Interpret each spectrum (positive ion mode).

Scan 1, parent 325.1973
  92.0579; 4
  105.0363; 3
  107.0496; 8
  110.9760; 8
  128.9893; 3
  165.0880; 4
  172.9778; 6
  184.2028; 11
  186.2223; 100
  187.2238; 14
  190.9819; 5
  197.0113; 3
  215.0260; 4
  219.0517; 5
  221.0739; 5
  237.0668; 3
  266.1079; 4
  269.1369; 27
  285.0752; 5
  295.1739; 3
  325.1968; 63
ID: Best ion formula, uncertain: C16H30NaO5+. This ion alone may not settle the call. Much of the strong signal is not assigned to this ion. Retention 465 s.

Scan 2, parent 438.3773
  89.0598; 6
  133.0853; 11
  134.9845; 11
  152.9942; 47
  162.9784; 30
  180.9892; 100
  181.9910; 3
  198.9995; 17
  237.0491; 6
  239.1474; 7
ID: Likely formula C23H48O6 ([M+NH4]+, ion C23H52NO6+). Much of the strong signal is not assigned to this ion. Retention 465 s.

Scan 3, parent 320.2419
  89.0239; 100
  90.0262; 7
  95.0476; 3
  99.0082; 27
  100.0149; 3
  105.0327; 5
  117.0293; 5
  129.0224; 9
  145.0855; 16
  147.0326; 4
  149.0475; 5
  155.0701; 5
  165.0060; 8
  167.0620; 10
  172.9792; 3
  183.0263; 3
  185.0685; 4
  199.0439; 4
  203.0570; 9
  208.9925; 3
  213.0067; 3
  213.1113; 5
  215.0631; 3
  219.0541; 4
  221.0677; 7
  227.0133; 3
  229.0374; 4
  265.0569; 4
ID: Probably not a sample metabolite as such: magnesium adduct ion, MgC16H32N4O+. Confidence 0.56. Retention 465 s.

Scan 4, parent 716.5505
  89.0598; 27 C4H9O2+
  102.0692; 13
  113.1551; 12
  117.0906; 27 C6H13O2+
  127.1470; 15 C9H19+
  133.0854; 100 C6H13O3+
  177.0041; 13
  177.1111; 75 C8H17O4+
  177.1550; 13
  197.2294; 17
  219.1261; 17
  221.1346; 28
  261.1172; 10
  269.1363; 10 C14H21O5+
  285.2797; 22
  305.1480; 9
  309.1982; 10
  329.2983; 12
  371.2307; 11 C19H33NO6+•
  417.2450; 16
  445.2329; 25
  461.3322; 16
  503.3103; 10
  671.3398; 10
  699.5176; 11
  700.5519; 9
  714.4232; 12
  716.5405; 27
ID: Likely formula C36H74O12 ([M+NH4]+, ion C36H78NO12+). Confidence 0.74. Retention 470 s.
Candidates for C36H74O12 [M+NH4]+, with the chance of each: CCCCCCCCCCCCCCOCCOCCOCCOCCOCCOCCOCCOCCOCCOCCOCCO (0.18) | something else (0.82)

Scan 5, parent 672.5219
  87.0450; 10
  89.0697; 9
  103.0473; 9
  117.0570; 9
  131.0735; 11
  133.0853; 100 C6H13O3+
  141.1635; 12 C10H21+
  153.0884; 10
  163.0732; 12
  169.0321; 9
  177.1103; 40
  221.1373; 36 C10H21O5+
  227.1213; 10
  283.1688; 10 C19H23O2+
  325.1956; 26
  326.2017; 10
  327.2037; 12 C17H29NO5+•
  355.2819; 97 C21H39O4+
  356.2846; 40
  365.1343; 10
  366.1357; 16
  367.1875; 13
  369.2654; 20 C24H35NO2+•
  371.2528; 19
  413.3754; 9
  445.2234; 10
  655.4955; 24 C34H71O11+ (NH3 lost)
  672.5177; 22 C34H74NO11+ precursor
ID: Best ion formula, uncertain: C34H74NO11+. This scan alone may not settle the call. Confidence 0.73. Retention 470 s.
Candidates for C34H70O11 [M+NH4]+, with the chance of each: CCCCCCCCCCCCCCOCCOCCOCCOCCOCCOCCOCCOCCOCCOCCO (0.11) | CCCCCCCCOCCOCCOCCOCCOCCOCCOCCOCCOCCOCCOCCCCCC (0.05) | CCCCCCCOCCOCCOCCOCCOCCOCCOCCOCCOCCOCCOCCCCCCC (0.04) | CCCCCCCCCCCCOCCOCCOCCOCCOCCOCCOCCOCCOCCOCCOCC (0.03) | CCCCCCCCCCOCCOCCOCCOCCOCCOCCOCCOCCOCCOCCOCCCC (0.03) | something else (0.74)

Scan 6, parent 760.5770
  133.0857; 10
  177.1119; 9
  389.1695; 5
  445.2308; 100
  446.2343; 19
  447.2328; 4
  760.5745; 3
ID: Best ion formula, uncertain: C38H82NO13+. Much of the strong signal is not assigned to this ion. Retention 472 s.

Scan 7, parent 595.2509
  89.0628; 3
  97.1010; 2 C7H13+
  133.0854; 5 C6H13O3+
  158.9635; 2
  163.0768; 8
  198.0661; 2
  253.1014; 6 C20H13+
  257.0789; 2
  261.1098; 9 C13H18NaO4+
  263.2332; 2 C16H32NaO+
  289.0433; 3
  311.2549; 6
  337.1111; 3
  351.1713; 7 C24H24NaO+
  356.2224; 3
  372.2207; 3
  375.1390; 19 C18H24NaO7+
  376.1497; 5
  382.3485; 3
  393.2280; 2 C22H33O6+
  433.1909; 2
  473.2173; 25 C26H33O8+ (C5H7NaO2 lost)
  474.2198; 7
  475.2344; 3
  592.3895; 11
  593.3384; 4
  593.3743; 7
  595.2509; 100 C31H40NaO10+ precursor
ID: Best ion formula, uncertain: C31H40NaO10+. This scan alone may not settle the call. Confidence 0.82. Retention 474 s.

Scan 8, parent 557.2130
  85.1001; 3 C6H13+
  106.0376; 2
  121.0618; 3 C6H10NaO+
  135.0792; 2 C9H11O+
  137.0977; 2
  147.0836; 3
  177.1086; 2
  181.1251; 2
  187.1464; 2
  213.0457; 2
  225.1280; 2
  227.1335; 2
  265.0990; 2
  303.1169; 2 C24H15+
  307.0685; 2
  321.2394; 3
  323.0802; 2
  329.2245; 2
  351.0536; 2
  355.2412; 3 C27H31+
  370.2484; 2
  385.2130; 2
  435.1786; 21
  436.1750; 4
  471.3703; 2
  553.8626; 2
  555.3976; 2
  557.2120; 100 C31H34NaO8+ precursor
ID: Best ion formula, uncertain: C31H34NaO8+. Confidence 0.80. Retention 474 s.

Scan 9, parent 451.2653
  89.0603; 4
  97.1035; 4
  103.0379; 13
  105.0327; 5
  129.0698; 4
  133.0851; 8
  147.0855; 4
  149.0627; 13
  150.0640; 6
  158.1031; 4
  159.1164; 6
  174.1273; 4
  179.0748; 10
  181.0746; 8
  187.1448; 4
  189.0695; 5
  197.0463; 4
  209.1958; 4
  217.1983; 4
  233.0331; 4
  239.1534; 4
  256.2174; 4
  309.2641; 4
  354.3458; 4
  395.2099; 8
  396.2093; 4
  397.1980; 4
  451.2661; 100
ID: Fragments with one fitting formula: 174.1273 C12H16N+, 159.1164 C12H15+, 129.0698 C10H9+, 103.0379 C4H7O3+, 89.0603 C4H9O2+. Retention 475 s.

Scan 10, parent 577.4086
  261.1070; 5
  337.1027; 10
  365.1328; 6
  397.3446; 100 C28H45O+ (C6H12O6 lost)
  398.3501; 29
  415.3560; 3
  575.4100; 29
ID: Best ion formula, uncertain: C34H57O7+. This scan alone may not settle the call. Confidence 0.70. Retention 478 s.
Candidates for C34H56O7 [M+H]+, with the chance of each: CC(C)C(C)CCC(C)C1CCC2C3CC=C4CC(OC5OC(CO)C(O)C(O)C5O)CCC4(C)C3C(=O)CC12C (0.11) | CC1CCC2(CC3CC4C5CCC6CC(OC7OC(CO)C(O)C(O)C7O)CCC6(C)C5CCC4(C)C3C2C)OC1 (0.07) | something else (0.82)

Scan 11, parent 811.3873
  337.1035; 13 C18H18NaO5+
  497.2706; 100
  498.2737; 29
  499.2802; 6
  809.5663; 5
ID: Likely formula C42H60O14 ([M+Na]+, ion C42H60NaO14+). Confidence 0.77. Retention 480 s.

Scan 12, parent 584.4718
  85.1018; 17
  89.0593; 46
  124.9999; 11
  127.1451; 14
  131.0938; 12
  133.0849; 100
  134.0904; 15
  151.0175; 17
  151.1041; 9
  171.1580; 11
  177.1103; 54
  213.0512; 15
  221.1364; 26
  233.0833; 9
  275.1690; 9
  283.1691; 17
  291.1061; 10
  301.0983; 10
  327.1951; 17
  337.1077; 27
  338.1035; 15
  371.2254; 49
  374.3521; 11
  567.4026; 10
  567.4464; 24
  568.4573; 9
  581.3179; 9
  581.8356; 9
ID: [M+NH4]+ of C30H62O9; a weak lead is CCCCCCCCCCCCCCOCCOCCOCCOCCOCCOCCOCCOCCO or something close to it. Retention 481 s.

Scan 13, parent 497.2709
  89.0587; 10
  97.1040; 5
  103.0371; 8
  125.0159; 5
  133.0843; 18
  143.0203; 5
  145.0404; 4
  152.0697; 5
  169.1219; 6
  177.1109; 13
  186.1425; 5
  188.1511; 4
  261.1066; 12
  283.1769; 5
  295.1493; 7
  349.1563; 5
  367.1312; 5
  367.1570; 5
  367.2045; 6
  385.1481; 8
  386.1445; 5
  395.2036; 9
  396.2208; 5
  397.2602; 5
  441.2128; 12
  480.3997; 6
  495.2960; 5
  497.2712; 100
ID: The ion is C24H42NaO9+. This ion alone may not settle the call. Retention 481 s.

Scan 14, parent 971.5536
  136.0448; 5
  149.1313; 5 C11H17+
  177.1128; 7
  190.0987; 4
  353.2168; 5 C16H33O8+
  378.2665; 5
  395.3667; 6 C29H47+
  396.1888; 6
  458.3866; 4
  485.2867; 4
  497.2710; 100
  497.3615; 5 C32H49O4+
  498.2744; 26
  499.3701; 8
  500.3762; 8
  529.9612; 5
  625.3074; 4 C28H49O15+
  638.8043; 4
  640.7906; 5
  656.3165; 4
  672.0239; 6
  751.5649; 4 C42H80NaO9+
  783.0078; 5
  832.5170; 4
  951.6497; 10
  952.6346; 13
  968.5334; 6
  969.4785; 18
ID: Likely formula C24H42O9 ([2M+Na]+, ion C48H84NaO18+). This ion alone may not settle the call. Confidence 0.89. Retention 482 s.

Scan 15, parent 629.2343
  89.0612; 2
  133.0856; 7
  141.1654; 1
  149.0593; 1 C9H9O2+
  151.0144; 1
  163.0755; 2 C10H11O2+
  169.0262; 1
  177.1117; 4
  189.0143; 2 C8H6NaO4+
  197.2267; 1
  261.1091; 31 C13H18NaO4+
  262.1133; 5
  287.0894; 2
  312.2552; 1
  325.1983; 6
  326.2020; 2
  337.1040; 5 C18H18NaO5+
  338.1101; 2
  339.1164; 1 C27H15+
  409.1259; 29
  410.1252; 8
  411.1445; 2 C23H23O7+
  411.3627; 1
  429.3735; 1
  507.1966; 13 C27H32NaO8+ (C7H6O2 lost)
  508.1911; 2
  611.4683; 2
  629.2344; 100 C34H38NaO10+ precursor
ID: Best ion formula, uncertain: C34H38NaO10+. Confidence 0.65. Retention 482 s.

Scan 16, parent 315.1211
  77.0348; 4
  77.0497; 5
  104.9977; 5
  105.0326; 100 C7H5O+
  106.0371; 10
  106.0629; 9
  110.1050; 4
  123.1157; 4
  149.0586; 95 C9H9O2+ (C9H10O3 lost)
  150.0654; 12
  151.0245; 3
  151.0614; 3
  243.1233; 4
  256.1172; 3
  298.1732; 5
ID: [M+H]+ of C18H18O5; probably Diethylene glycol dibenzoate, O=C(OCCOCCOC(=O)c1ccccc1)c1ccccc1 or a near isomer. Confidence 0.85. Retention 483 s.
Candidates for C18H18O5 [M+H]+, with the chance of each: Diethylene glycol dibenzoate, O=C(OCCOCCOC(=O)c1ccccc1)c1ccccc1 (0.48) | something else (0.52)

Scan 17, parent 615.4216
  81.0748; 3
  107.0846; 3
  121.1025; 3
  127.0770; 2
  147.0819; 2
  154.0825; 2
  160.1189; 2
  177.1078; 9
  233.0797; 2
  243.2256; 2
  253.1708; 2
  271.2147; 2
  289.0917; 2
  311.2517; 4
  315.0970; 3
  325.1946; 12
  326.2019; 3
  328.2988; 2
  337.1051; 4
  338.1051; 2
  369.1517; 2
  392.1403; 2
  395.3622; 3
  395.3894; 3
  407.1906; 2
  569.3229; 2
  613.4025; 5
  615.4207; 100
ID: Best ion formula, uncertain: C35H60NaO7+. This scan alone may not settle the call. Retention 484 s.

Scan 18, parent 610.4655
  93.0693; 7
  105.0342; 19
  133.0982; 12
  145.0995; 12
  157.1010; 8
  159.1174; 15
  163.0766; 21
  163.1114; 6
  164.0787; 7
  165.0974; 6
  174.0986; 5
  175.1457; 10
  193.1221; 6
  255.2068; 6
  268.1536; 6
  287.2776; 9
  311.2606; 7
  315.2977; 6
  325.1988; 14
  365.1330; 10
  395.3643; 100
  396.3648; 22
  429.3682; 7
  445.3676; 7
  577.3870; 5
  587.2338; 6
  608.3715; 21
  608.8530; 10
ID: Likely formula C35H60O7 ([M+NH4]+, ion C35H64NO7+). Retention 484 s.

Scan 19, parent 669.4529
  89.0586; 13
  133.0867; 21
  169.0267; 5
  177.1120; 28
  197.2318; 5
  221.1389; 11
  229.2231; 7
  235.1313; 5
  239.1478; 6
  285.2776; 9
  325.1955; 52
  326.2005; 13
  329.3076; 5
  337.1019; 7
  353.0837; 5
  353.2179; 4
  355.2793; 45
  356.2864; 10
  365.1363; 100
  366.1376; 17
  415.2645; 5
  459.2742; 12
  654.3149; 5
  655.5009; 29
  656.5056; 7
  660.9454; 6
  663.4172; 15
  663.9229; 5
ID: Fragments with one fitting formula: 89.0586 C4H9O2+. Candidate ion formulas, none certain: C35H66NaO10+ (score 0.11, explains 66%). Retention 485 s.

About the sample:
Organism or sample type: Homo sapiens
Acquired on: maXis
Study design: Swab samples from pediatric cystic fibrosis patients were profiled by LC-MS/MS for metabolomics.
Clinical group: pediatric cystic fibrosis
Method: maXis LC-MS/MS
Study: Pediatric CF samples
Accession: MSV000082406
